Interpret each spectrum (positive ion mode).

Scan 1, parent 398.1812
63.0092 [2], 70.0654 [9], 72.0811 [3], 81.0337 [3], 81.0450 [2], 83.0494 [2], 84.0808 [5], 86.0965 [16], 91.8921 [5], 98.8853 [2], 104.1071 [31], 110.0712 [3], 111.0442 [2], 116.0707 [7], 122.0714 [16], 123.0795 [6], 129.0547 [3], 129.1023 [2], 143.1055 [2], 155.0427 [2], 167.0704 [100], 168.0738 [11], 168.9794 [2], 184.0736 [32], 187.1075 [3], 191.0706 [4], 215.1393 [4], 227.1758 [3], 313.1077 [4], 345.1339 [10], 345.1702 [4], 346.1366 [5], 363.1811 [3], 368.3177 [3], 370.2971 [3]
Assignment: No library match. No confident formula. Fragments with one fitting formula: 122.0714 C6H8N3+, 116.0707 C5H10NO2+, 104.1071 C5H14NO+, 86.0965 C5H12N+, 70.0654 C4H8N+. tR 134 s.

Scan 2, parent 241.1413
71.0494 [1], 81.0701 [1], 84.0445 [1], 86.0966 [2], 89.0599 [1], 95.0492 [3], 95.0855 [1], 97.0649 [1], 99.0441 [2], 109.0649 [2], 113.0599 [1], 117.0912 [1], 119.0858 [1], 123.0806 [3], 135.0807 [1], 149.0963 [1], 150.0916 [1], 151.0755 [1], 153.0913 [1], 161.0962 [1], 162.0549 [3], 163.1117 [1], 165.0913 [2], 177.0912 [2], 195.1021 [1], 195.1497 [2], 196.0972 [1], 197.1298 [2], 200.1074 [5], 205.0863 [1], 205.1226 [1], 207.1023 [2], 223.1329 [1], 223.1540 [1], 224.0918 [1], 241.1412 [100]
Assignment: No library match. No confident formula. Fragments with one fitting formula: 165.0913 C10H13O2+, 117.0912 C6H13O2+, 89.0599 C4H9O2+, 86.0966 C5H12N+, 71.0494 C4H7O+. tR 137 s.

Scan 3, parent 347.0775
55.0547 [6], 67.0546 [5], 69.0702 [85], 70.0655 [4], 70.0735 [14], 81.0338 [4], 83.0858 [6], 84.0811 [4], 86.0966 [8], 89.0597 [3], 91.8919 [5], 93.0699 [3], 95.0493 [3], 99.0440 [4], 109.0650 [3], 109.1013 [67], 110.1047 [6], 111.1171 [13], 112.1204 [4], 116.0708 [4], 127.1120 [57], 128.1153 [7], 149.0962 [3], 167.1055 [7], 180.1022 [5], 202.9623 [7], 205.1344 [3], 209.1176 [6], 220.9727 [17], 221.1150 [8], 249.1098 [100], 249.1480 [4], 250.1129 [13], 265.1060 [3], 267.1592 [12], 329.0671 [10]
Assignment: Likely formula C12H20O8S ([M+Na]+, ion C12H20NaO8S+). tR 145 s.
Peak formulas, by exact mass: 329.0671: C12H18NaO7S+ (H2O lost); 249.1098: C12H18NaO4+ (H2O4S lost); 221.1150: C11H18NaO3+ (CH2O5S lost); 220.9727: C4H6NaO7S+ (C8H14O lost); 202.9623: C4H4NaO6S+ (C8H16O2 lost); 127.1120: C8H15O+; 111.1171: C8H15+; 109.1013: C8H13+; 99.0440: C5H7O2+; 83.0858: C6H11+; 69.0702: C5H9+; 67.0546: C5H7+; 55.0547: C4H7+

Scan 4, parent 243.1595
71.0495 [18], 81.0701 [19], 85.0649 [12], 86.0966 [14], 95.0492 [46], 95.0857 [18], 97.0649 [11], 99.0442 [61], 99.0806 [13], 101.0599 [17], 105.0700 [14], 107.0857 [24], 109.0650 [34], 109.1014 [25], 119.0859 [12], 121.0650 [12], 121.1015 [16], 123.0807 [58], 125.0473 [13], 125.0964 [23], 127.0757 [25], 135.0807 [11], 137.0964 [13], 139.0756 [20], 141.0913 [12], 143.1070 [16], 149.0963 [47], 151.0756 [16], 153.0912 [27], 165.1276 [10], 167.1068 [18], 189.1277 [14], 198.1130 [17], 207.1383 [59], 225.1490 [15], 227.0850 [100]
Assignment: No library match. No confident formula. Mass differences fit H2O to 225.1490, 2 H2O to 207.1383, 3 H2O to 189.1277. Fragments with one fitting formula: 165.1276 C11H17O+, 153.0912 C9H13O2+, 143.1070 C8H15O2+, 141.0913 C8H13O2+, 139.0756 C8H11O2+, 137.0964 C9H13O+, 127.0757 C7H11O2+, 125.0964 C8H13O+, 123.0807 C8H11O+, 121.1015 C9H13+, 109.1014 C8H13+, 109.0650 C7H9O+, 107.0857 C8H11+, 101.0599 C5H9O2+, 99.0806 C6H11O+, 99.0442 C5H7O2+, 97.0649 C6H9O+, 95.0857 C7H11+, 95.0492 C6H7O+, 86.0966 C5H12N+, 85.0649 C5H9O+, 81.0701 C6H9+, 71.0495 C4H7O+. tR 146 s.

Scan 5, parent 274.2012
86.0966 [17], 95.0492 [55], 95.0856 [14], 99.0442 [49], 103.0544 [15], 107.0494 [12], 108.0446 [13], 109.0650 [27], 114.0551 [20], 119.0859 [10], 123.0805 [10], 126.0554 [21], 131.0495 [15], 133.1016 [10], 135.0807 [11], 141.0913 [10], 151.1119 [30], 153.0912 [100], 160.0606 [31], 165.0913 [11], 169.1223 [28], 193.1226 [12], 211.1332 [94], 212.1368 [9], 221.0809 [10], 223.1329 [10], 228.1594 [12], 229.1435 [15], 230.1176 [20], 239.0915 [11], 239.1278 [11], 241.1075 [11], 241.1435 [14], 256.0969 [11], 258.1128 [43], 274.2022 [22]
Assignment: Tentative composition C14H28NO4+. tR 138 s.
Peak formulas, by exact mass: 274.2022: precursor; 229.1435: C12H21O4+ (C2H7N lost); 228.1594: C12H22NO3+ (C2H6O lost); 211.1332: C12H19O3+ (C2H9NO lost); 193.1226: C12H17O2+ (C2H11NO2 lost); 169.1223: C10H17O2+ (C4H11NO2 lost); 160.0606: C6H10NO4+ (C8H18 lost); 141.0913: C8H13O2+ (C6H15NO2 lost); 135.0807: C9H11O+ (C5H17NO3 lost); 133.1016: C10H13+ (C4H15NO4 lost); 131.0495: C9H7O+ (C5H21NO3 lost); 123.0805: C8H11O+ (C6H17NO3 lost); 119.0859: C9H11+ (C5H17NO4 lost); 109.0650: C7H9O+ (C7H19NO3 lost); 107.0494: C7H7O+ (C7H21NO3 lost); 103.0544: C8H7+ (C6H21NO4 lost); 99.0442: C5H7O2+ (C9H21NO2 lost); 95.0856: C7H11+ (C7H17NO4 lost); 95.0492: C6H7O+ (C8H21NO3 lost)

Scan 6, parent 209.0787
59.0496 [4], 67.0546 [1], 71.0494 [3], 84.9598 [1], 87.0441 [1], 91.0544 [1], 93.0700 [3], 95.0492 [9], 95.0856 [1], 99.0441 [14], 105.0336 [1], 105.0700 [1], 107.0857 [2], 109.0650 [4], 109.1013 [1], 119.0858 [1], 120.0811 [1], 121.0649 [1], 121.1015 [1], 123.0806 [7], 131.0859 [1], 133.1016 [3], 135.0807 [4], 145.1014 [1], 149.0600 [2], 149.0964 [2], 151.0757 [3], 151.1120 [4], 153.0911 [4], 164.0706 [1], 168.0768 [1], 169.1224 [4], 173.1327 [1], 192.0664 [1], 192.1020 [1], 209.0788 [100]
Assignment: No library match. Formula candidates: C9H14NaO4+ 0.09. Fragments with one fitting formula: 168.0768 C7H10N3O2+, 123.0806 C8H11O+, 109.1013 C8H13+, 109.0650 C7H9O+, 107.0857 C8H11+, 99.0441 C5H7O2+, 95.0856 C7H11+, 95.0492 C6H7O+, 93.0700 C7H9+, 87.0441 C4H7O2+, 71.0494 C4H7O+, 67.0546 C5H7+, 59.0496 C3H7O+. tR 137 s.

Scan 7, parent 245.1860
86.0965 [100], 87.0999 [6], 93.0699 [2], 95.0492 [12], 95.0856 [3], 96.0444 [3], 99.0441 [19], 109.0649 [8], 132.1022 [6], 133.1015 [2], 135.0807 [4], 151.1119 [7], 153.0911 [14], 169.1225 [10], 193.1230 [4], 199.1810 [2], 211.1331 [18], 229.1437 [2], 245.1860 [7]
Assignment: Tentatively Leucylleucine, CC(C)CC(N)C(=O)NC(CC(C)C)C(=O)O or a related isomer (C12H24N2O3, [M+H]+). Likely class: Carboxylic acids and derivatives. tR 140 s.
Structure candidates for C12H24N2O3 [M+H]+, most likely first: H-Leu-Ile-OH, CCC(C)C(NC(=O)C(N)CC(C)C)C(=O)O, p=6%; Leucylleucine, CC(C)CC(N)C(=O)NC(CC(C)C)C(=O)O, p=5%; other, p=89%
Peak formulas, by exact mass: 245.1860: precursor; 169.1225: C10H17O2+ (C2H8N2O lost); 153.0911: C9H13O2+ (C3H12N2O lost); 151.1119: C10H15O+ (C2H10N2O2 lost); 132.1022: C6H14NO2+ (C6H11NO lost); 109.0649: C7H9O+ (C5H16N2O2 lost); 99.0441: C5H7O2+ (C7H18N2O lost); 95.0492: C6H7O+ (C6H18N2O2 lost); 86.0965: C5H12N+ (C7H13NO3 lost)

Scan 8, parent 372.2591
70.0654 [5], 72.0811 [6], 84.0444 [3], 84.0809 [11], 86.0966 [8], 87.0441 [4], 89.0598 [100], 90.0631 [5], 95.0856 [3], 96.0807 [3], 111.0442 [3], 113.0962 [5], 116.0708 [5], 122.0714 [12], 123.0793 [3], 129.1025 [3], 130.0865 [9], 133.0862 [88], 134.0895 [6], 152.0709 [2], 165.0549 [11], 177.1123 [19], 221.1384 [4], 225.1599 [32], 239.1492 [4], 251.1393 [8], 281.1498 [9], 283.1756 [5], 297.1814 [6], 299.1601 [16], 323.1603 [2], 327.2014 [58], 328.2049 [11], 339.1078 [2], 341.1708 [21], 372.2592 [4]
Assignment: Likely formula C16H34O8 ([M+NH4]+, ion C16H38NO8+). Likely class: Organooxygen compounds. tR 135 s.
Structure candidates for C16H34O8 [M+NH4]+, most likely first: CCOCCOCCOCCOCCOCCOCCOCCO, p=30%; CCC(O)COCCOCCOCCOCCOCCOCCO, p=5%; other, p=65%
Peak formulas, by exact mass: 372.2592: precursor; 327.2014: C14H31O8+ (C2H7N lost); 283.1756: C12H27O7+ (C4H11NO lost); 177.1123: C8H17O4+ (C8H21NO4 lost); 165.0549: C9H9O3+; 133.0862: C6H13O3+; 113.0962: C7H13O+; 89.0598: C4H9O2+

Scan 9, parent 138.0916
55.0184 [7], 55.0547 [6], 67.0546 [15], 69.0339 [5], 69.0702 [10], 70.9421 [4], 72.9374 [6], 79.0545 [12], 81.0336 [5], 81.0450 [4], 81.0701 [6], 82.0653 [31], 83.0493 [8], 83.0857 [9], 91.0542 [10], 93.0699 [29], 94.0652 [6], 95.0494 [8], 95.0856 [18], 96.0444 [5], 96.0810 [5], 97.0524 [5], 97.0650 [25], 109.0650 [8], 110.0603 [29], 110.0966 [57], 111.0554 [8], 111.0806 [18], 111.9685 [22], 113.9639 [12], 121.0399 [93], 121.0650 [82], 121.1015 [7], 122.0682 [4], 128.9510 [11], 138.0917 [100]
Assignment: Ion formula C8H12NO+; adduct and structure open. tR 137 s.
Peak formulas, by exact mass: 138.0917: precursor; 121.0650: C8H9O+ (NH3 lost); 111.0806: C7H11O+ (HCN lost); 110.0966: C7H12N+ (CO lost); 110.0603: C6H8NO+ (C2H4 lost); 109.0650: C7H9O+ (CH3N lost); 97.0650: C6H9O+ (C2H3N lost); 96.0810: C6H10N+ (C2H2O lost); 96.0444: C5H6NO+ (C3H6 lost); 95.0856: C7H11+ (HNCO lost); 95.0494: C6H7O+ (C2H5N lost); 94.0652: C6H8N+ (C2H4O lost); 93.0699: C7H9+ (CH3NO lost); 91.0542: C7H7+ (CH5NO lost); 83.0857: C6H11+ (C2HNO lost); 83.0493: C5H7O+ (C3H5N lost); 82.0653: C5H8N+ (C3H4O lost); 81.0701: C6H9+ (C2H3NO lost); 81.0336: C5H5O+ (C3H7N lost); 79.0545: C6H7+ (C2H5NO lost); 69.0702: C5H9+ (C3H3NO lost); 69.0339: C4H5O+ (C4H7N lost); 67.0546: C5H7+ (C3H5NO lost); 55.0547: C4H7+ (C4H5NO lost); 55.0184: C3H3O+ (C5H9N lost)

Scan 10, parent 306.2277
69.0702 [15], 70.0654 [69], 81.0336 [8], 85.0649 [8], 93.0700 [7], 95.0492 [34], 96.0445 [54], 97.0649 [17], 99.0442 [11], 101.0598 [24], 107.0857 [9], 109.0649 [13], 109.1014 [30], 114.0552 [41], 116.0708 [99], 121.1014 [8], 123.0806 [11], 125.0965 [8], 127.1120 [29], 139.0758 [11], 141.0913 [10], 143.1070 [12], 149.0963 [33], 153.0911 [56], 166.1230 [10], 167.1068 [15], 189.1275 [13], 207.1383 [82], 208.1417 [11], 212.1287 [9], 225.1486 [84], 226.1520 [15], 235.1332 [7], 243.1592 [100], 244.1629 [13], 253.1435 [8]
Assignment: Tentative composition C15H32NO5+. A better scan would help confirm this. tR 145 s.
Peak formulas, by exact mass: 243.1592: C13H23O4+ (C2H9NO lost); 225.1486: C13H21O3+ (C2H11NO2 lost); 207.1383: C13H19O2+ (C2H13NO3 lost); 189.1275: C13H17O+ (C2H15NO4 lost); 167.1068: C10H15O2+ (C5H17NO3 lost); 166.1230: C10H16NO+ (C5H16O4 lost); 153.0911: C9H13O2+ (C6H19NO3 lost); 149.0963: C10H13O+ (C5H19NO4 lost); 143.1070: C8H15O2+ (C7H17NO3 lost); 141.0913: C8H13O2+ (C7H19NO3 lost); 139.0758: C8H11O2+ (C7H21NO3 lost); 127.1120: C8H15O+ (C7H17NO4 lost); 125.0965: C8H13O+ (C7H19NO4 lost); 123.0806: C8H11O+ (C7H21NO4 lost); 121.1014: C9H13+ (C6H19NO5 lost); 109.1014: C8H13+ (C7H19NO5 lost); 109.0649: C7H9O+ (C8H23NO4 lost); 107.0857: C8H11+ (C7H21NO5 lost); 101.0598: C5H9O2+; 99.0442: C5H7O2+; 97.0649: C6H9O+; 95.0492: C6H7O+; 93.0700: C7H9+; 85.0649: C5H9O+; 81.0336: C5H5O+; 69.0702: C5H9+

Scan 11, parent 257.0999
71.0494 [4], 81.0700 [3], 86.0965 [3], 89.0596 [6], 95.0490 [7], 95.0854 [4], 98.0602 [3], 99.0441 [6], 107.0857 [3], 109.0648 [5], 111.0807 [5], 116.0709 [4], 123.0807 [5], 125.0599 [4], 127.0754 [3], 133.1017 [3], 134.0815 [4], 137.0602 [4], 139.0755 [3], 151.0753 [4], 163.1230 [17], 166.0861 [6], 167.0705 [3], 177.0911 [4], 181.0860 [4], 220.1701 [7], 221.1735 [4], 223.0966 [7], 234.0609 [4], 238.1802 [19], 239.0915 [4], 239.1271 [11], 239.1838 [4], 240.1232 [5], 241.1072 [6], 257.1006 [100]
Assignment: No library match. No confident formula. Fragments with one fitting formula: 134.0815 C5H12NO3+, 133.1017 C10H13+, 127.0754 C7H11O2+, 116.0709 C5H10NO2+, 111.0807 C7H11O+, 107.0857 C8H11+, 99.0441 C5H7O2+, 98.0602 C5H8NO+, 95.0854 C7H11+, 95.0490 C6H7O+, 89.0596 C4H9O2+, 86.0965 C5H12N+, 81.0700 C6H9+, 71.0494 C4H7O+. tR 133 s.

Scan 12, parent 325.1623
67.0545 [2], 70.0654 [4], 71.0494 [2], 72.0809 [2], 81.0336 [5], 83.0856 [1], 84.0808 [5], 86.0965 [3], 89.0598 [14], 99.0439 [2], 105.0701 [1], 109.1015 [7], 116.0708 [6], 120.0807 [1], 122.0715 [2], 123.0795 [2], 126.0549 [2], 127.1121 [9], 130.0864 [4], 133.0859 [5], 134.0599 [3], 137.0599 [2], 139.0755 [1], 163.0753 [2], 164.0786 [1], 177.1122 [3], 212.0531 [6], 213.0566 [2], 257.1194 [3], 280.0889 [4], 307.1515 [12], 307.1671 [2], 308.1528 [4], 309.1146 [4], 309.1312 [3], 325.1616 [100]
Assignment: Tentative composition C13H21N6O4+. A better scan would help confirm this. tR 142 s.
Peak formulas, by exact mass: 325.1616: precursor; 309.1312: C12H17N6O4+ (CH4 lost); 307.1515: C13H19N6O3+ (H2O lost); 177.1122: C8H17O4+ (C5H4N6 lost); 139.0755: C8H11O2+ (C5H10N6O2 lost); 137.0599: C8H9O2+ (C5H12N6O2 lost); 134.0599: C8H8NO+ (C5H13N5O3 lost); 133.0859: C6H13O3+ (C7H8N6O lost); 130.0864: C6H12NO2+ (C7H9N5O2 lost); 127.1121: C8H15O+ (C5H6N6O3 lost); 126.0549: C6H8NO2+ (C7H13N5O2 lost); 123.0795: C6H9N3+•; 122.0715: C6H8N3+; 120.0807: C8H10N+; 116.0708: C5H10NO2+; 109.1015: C8H13+; 105.0701: C8H9+; 99.0439: C5H7O2+; 89.0598: C4H9O2+; 86.0965: C5H12N+; 84.0808: C5H10N+; 83.0856: C6H11+; 81.0336: C5H5O+; 72.0809: C4H10N+; 71.0494: C4H7O+; 70.0654: C4H8N+; 67.0545: C5H7+

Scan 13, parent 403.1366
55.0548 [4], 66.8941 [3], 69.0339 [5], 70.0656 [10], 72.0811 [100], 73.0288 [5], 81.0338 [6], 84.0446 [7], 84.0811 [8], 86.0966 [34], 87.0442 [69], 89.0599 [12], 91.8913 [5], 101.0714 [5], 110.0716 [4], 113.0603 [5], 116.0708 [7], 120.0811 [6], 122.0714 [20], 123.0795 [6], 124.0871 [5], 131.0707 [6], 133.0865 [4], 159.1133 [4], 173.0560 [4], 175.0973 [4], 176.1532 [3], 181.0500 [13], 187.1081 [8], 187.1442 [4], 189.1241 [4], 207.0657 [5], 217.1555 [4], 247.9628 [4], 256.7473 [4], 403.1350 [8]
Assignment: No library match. Formula candidates: C17H19N6O6+ 0.39. Fragments with one fitting formula: 131.0707 C6H11O3+, 124.0871 C6H10N3+, 122.0714 C6H8N3+, 120.0811 C8H10N+, 116.0708 C5H10NO2+, 113.0603 C6H9O2+, 89.0599 C4H9O2+, 87.0442 C4H7O2+, 86.0966 C5H12N+, 84.0811 C5H10N+, 84.0446 C4H6NO+, 81.0338 C5H5O+, 72.0811 C4H10N+, 70.0656 C4H8N+. tR 135 s.

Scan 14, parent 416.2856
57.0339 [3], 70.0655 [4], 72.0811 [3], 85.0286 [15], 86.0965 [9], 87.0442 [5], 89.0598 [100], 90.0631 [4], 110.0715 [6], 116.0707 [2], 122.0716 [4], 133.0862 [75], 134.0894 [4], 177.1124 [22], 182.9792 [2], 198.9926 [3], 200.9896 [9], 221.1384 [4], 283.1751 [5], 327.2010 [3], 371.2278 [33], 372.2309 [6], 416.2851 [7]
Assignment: Likely formula C18H38O9 ([M+NH4]+, ion C18H42NO9+). Likely class: Organooxygen compounds. tR 144 s.
Structure candidates for C18H38O9 [M+NH4]+, most likely first: 3,6,9,12,15,18,21,24-octaoxahexacosan-1-ol, CCOCCOCCOCCOCCOCCOCCOCCOCCO, p=41%; other, p=59%
Peak formulas, by exact mass: 416.2851: precursor; 371.2278: C16H35O9+ (C2H7N lost); 283.1751: C12H27O7+ (C6H15NO2 lost); 177.1124: C8H17O4+; 133.0862: C6H13O3+; 89.0598: C4H9O2+; 87.0442: C4H7O2+; 85.0286: C4H5O2+

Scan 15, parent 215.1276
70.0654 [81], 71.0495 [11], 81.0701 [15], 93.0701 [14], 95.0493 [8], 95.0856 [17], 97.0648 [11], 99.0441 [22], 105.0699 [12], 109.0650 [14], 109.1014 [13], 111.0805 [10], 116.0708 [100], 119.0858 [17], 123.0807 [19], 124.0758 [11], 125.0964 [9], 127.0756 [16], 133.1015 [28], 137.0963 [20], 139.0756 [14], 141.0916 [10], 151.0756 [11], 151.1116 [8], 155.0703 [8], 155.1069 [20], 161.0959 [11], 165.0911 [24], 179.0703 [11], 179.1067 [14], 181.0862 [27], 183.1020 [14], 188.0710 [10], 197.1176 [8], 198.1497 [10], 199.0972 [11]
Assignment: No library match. No confident formula. Mass differences fit CH4O to 183.1020, 2 H2O to 179.1067, 3 H2O to 161.0959, C2H4O2 to 155.1069. Fragments with one fitting formula: 155.1069 C9H15O2+, 155.0703 C8H11O3+, 151.1116 C10H15O+, 141.0916 C8H13O2+, 139.0756 C8H11O2+, 137.0963 C9H13O+, 127.0756 C7H11O2+, 125.0964 C8H13O+, 123.0807 C8H11O+, 111.0805 C7H11O+, 109.1014 C8H13+, 109.0650 C7H9O+, 99.0441 C5H7O2+, 97.0648 C6H9O+, 95.0856 C7H11+, 95.0493 C6H7O+, 93.0701 C7H9+, 81.0701 C6H9+, 71.0495 C4H7O+, 70.0654 C4H8N+. tR 143 s.

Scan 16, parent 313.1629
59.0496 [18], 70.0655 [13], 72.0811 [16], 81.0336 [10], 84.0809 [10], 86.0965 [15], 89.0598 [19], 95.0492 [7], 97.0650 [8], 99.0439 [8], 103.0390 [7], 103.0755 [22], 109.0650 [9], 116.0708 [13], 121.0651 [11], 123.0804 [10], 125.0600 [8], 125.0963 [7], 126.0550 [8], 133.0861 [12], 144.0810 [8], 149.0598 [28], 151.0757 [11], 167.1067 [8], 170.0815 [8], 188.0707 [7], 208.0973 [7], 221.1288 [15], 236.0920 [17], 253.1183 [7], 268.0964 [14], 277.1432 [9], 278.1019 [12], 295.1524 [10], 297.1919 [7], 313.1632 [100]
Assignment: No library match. No confident formula. Mass differences fit H2O to 295.1524, 2 H2O to 277.1432. Fragments with one fitting formula: 151.0757 C9H11O2+, 144.0810 C10H10N+, 133.0861 C6H13O3+, 126.0550 C6H8NO2+, 125.0963 C8H13O+, 125.0600 C7H9O2+, 123.0804 C8H11O+, 121.0651 C8H9O+, 116.0708 C5H10NO2+, 109.0650 C7H9O+, 103.0755 C5H11O2+, 103.0390 C4H7O3+, 99.0439 C5H7O2+, 97.0650 C6H9O+, 95.0492 C6H7O+, 89.0598 C4H9O2+, 86.0965 C5H12N+, 84.0809 C5H10N+, 81.0336 C5H5O+, 72.0811 C4H10N+, 70.0655 C4H8N+, 59.0496 C3H7O+. tR 145 s.

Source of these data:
Sample origin: Homo sapiens
Acquired on: Q Exactive
Study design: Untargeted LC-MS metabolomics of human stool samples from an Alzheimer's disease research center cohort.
This injection: material: stool
Project: U19 Stanford ADRC Samples
Tags: metabolomics, stool samples
